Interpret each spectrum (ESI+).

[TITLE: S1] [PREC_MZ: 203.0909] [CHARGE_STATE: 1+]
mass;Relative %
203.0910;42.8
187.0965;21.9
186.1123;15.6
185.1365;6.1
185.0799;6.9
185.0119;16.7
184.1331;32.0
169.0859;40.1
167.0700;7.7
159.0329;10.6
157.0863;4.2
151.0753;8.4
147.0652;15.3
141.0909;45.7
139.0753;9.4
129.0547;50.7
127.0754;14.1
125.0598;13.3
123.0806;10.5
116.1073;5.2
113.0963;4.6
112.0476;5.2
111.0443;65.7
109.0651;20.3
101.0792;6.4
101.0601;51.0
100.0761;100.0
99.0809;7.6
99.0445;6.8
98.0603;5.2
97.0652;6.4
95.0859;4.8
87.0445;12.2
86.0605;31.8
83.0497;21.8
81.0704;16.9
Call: Composition C9H15O5+; not identified further. (p = 0.98). RT 56 s.
Fragment ions: 81.0704 C6H9+; 83.0497 C5H7O+; 87.0445 C4H7O2+; 95.0859 C7H11+; 97.0652 C6H9O+; 99.0445 C5H7O2+; 99.0809 C6H11O+; 101.0601 C5H9O2+; 109.0651 C7H9O+; 111.0443 C6H7O2+; 113.0963 C7H13O+; 123.0806 C8H11O+; 125.0598 C7H9O2+; 127.0754 C7H11O2+; 129.0547 C6H9O3+; 139.0753 C8H11O2+; 141.0909 C8H13O2+; 147.0652 C6H11O4+; 157.0863 C8H13O3+; 167.0700 C9H11O3+; 203.0910 C9H15O5+ precursor

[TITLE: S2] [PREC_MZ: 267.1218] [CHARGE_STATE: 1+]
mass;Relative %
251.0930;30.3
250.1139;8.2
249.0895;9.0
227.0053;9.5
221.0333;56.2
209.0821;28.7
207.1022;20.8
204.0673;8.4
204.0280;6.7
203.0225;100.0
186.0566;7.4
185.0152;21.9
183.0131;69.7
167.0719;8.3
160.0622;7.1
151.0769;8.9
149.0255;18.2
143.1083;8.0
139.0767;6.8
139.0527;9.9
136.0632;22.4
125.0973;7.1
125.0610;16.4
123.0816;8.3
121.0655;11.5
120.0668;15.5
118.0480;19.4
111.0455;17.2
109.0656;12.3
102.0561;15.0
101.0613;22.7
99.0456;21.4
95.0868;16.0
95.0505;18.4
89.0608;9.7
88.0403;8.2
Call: Losses from the precursor: C2H4O2 to 207.1022. Low-mass fragments fit 160.0622 C7H6N5+, 121.0655 C8H9O+. No formula scored well. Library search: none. RT 56 s.

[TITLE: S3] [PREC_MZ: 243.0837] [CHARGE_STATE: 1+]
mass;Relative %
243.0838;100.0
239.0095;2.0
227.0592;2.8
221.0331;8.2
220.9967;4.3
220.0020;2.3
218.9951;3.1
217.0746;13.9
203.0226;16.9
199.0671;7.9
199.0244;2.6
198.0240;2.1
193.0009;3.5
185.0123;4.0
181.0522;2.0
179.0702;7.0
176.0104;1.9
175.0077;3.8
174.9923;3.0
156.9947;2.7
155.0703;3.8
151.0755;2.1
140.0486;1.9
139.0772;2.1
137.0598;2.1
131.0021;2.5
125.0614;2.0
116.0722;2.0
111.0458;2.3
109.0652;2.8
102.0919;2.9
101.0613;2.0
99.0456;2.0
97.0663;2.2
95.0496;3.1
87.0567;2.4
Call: Composition C9H16NaO6+; not identified further. This ion alone may not settle the call. RT 57 s.

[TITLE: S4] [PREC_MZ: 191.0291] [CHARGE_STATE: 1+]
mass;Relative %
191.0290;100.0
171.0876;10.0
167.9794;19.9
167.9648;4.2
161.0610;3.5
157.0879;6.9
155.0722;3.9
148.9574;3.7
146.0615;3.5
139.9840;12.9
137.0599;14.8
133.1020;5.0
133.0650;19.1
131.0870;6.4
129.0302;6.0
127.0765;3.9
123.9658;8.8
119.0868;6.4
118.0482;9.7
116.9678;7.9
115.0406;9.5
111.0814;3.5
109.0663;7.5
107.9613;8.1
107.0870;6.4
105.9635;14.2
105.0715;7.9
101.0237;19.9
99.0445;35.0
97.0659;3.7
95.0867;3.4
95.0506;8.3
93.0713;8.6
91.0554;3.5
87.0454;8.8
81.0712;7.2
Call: No formula scored well. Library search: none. RT 58 s.

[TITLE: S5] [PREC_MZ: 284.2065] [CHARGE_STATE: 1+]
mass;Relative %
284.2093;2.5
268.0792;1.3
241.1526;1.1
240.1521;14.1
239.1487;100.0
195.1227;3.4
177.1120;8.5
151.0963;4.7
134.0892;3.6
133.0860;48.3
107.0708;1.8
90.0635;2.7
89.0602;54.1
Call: [M+NH4]+ of C12H26O6; best candidate, uncertain: 3,6,9,12,15-Pentaoxaheptadecan-1-ol, CCOCCOCCOCCOCCOCCO. Likely class: Organooxygen compounds. (p = 0.55). RT 58 s.
Fragment ions: 89.0602 C4H9O2+; 151.0963 C6H15O4+; 239.1487 C10H23O6+; 284.2093 C12H30NO6+ precursor
Possible structures for C12H26O6 [M+NH4]+ (probability): 3,6,9,12,15-Pentaoxaheptadecan-1-ol, CCOCCOCCOCCOCCOCCO 55%; other 45%

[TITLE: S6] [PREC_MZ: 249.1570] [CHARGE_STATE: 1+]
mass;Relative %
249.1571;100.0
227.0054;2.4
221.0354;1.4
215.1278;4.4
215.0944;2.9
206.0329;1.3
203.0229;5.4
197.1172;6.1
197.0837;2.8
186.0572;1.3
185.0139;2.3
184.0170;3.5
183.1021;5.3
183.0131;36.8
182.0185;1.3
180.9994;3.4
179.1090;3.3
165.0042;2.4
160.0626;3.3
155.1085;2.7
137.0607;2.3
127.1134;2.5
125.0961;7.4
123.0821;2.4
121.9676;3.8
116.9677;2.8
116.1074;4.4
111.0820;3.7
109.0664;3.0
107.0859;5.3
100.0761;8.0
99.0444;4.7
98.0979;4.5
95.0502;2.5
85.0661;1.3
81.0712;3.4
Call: Composition C12H22N2NaO2+; not identified further. This scan alone may not settle the call. RT 59 s.

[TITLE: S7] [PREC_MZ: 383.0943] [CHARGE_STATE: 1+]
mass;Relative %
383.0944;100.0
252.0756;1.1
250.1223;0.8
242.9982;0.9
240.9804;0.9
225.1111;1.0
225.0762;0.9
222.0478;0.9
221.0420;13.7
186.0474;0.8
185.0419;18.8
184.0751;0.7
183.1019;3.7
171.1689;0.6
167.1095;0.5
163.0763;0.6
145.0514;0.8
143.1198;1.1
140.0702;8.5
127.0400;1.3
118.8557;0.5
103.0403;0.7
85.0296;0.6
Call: Likely COc1cc(C(=O)OC2OC(CO)C(O)C(O)C2O)cc(O)c1OC or a close isomer (C15H20O10, [M+Na]+). (p = 0.83). RT 61 s.
Fragment ions: 127.0400 C6H7O3+; 183.1019 C10H15O3+; 185.0419 C6H10NaO5+; 221.0420 C9H10NaO5+; 225.0762 C11H13O5+; 383.0944 C15H20NaO10+ precursor
Possible structures for C15H20O10 [M+Na]+ (probability): Benzoic acid + 1O, 2MeO, O-Hex, COc1cc(C(=O)OC2OC(CO)C(O)C(O)C2O)cc(OC)c1O 11%; Glucosyringic acid, COc1cc(C(=O)O)cc(OC)c1OC1OC(CO)C(O)C(O)C1O 10%; COc1cc(C(=O)OC2OC(CO)C(O)C(O)C2O)cc(O)c1OC 6%; other 73%

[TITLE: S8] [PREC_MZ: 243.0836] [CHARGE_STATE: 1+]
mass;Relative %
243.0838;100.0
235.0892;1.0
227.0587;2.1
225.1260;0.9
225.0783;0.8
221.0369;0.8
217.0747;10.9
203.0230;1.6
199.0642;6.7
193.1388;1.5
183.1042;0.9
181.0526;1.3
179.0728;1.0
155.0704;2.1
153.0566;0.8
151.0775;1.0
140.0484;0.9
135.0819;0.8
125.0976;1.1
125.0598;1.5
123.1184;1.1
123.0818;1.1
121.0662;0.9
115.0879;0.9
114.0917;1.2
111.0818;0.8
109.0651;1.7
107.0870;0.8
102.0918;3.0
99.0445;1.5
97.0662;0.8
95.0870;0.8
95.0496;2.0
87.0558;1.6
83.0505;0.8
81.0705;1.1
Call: Composition C9H16NaO6+; not identified further. This ion alone may not settle the call. RT 62 s.

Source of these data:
Listed for the study as a whole: Homo sapiens, environmental samples
MS platform: Orbitrap (Q-Exactive)
Preparation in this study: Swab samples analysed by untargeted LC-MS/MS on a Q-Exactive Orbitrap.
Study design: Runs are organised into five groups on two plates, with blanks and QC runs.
Material: swab
